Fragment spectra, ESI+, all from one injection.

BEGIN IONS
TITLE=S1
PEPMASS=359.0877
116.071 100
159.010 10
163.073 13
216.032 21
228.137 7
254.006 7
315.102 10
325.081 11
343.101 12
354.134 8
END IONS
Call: Small ions: 116.071 C5H10NO2+. No formula scored well. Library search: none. Observed at 38 s.

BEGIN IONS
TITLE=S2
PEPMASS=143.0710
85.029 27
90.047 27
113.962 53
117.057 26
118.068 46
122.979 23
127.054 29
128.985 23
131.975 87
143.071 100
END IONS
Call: Small ions: 127.054 C10H7+, 85.029 C4H5O2+. No formula scored well. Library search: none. Observed at 61 s.

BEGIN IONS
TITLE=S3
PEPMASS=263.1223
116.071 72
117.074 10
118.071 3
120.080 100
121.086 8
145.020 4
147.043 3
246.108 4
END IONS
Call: Small ions: 121.086 C5H13O3+, 116.071 C5H10NO2+. No formula scored well. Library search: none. Observed at 133 s.

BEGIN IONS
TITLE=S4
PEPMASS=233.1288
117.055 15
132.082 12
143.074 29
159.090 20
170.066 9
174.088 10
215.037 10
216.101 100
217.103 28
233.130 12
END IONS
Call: Ion formula C13H17N2O2+; adduct and structure open. This scan alone may not settle the call. Observed at 163 s.
Structure candidates for C13H16N2O2 [M+H]+, most likely first: 0.12 Tryptophan ethyl ester, CCOC(=O)C(N)Cc1c[nH]c2ccccc12 | 0.88 other

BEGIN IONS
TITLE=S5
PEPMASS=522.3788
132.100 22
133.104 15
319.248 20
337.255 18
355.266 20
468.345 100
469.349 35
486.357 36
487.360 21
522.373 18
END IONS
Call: Losses from the precursor: 2 H2O to 486.357. Peaks explained: 486.357 C30H48NO4+, 319.248 C17H35O5+. Likely formula C30H51NO6 ([M+H]+, ion C30H52NO6+). Class: Steroids and steroid derivatives. Observed at 258 s.
Structure candidates for C30H51NO6 [M+H]+, most likely first: 0.14 CC(CCC(=O)NCCCCCC(=O)O)C1CCC2C3C(O)CC4CC(O)CCC4(C)C3CC(O)C12C | 0.11 COC(=O)C(NC(=O)CCC(C)C1CCC2C3C(O)CC4CC(O)CCC4(C)C3CC(O)C12C)C(C)C | 0.06 CCOC(=O)CCCNC(=O)CCC(C)C1CCC2C3C(O)CC4CC(O)CCC4(C)C3CC(O)C12C | 0.03 Ile-CA, CCC(C)C(NC(=O)CCC(C)C1CCC2C3C(O)CC4CC(O)CCC4(C)C3CC(O)C12C)C(=O)O | 0.66 other

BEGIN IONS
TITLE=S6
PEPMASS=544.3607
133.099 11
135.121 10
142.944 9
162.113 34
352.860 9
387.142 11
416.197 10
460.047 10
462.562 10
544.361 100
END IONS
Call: Ion formula C30H51NNaO6+; adduct and structure open. This ion alone may not settle the call. Observed at 290 s.

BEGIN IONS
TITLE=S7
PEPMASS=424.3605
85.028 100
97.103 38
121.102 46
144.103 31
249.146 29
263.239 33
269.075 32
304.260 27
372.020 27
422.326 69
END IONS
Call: Small ions: 121.102 C9H13+, 85.028 C4H5O2+. No formula scored well. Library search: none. Observed at 374 s.

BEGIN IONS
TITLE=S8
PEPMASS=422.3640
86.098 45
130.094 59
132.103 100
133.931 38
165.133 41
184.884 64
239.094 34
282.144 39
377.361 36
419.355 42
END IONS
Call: Small ions: 132.103 C6H14NO2+. No formula scored well. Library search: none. Observed at 462 s.

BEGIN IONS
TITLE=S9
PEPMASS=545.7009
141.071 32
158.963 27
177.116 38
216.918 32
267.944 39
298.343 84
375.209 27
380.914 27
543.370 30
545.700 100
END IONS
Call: Small ions: 141.071 C11H9+. No formula scored well. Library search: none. Observed at 549 s.

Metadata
Source: Homo sapiens
MS platform: impact
Extract: ethanol-water (9:1)
Clinical group: healthy
Method: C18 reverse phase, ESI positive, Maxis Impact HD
Time: day 2
Material: feces
Data set: Malawi Legume Study
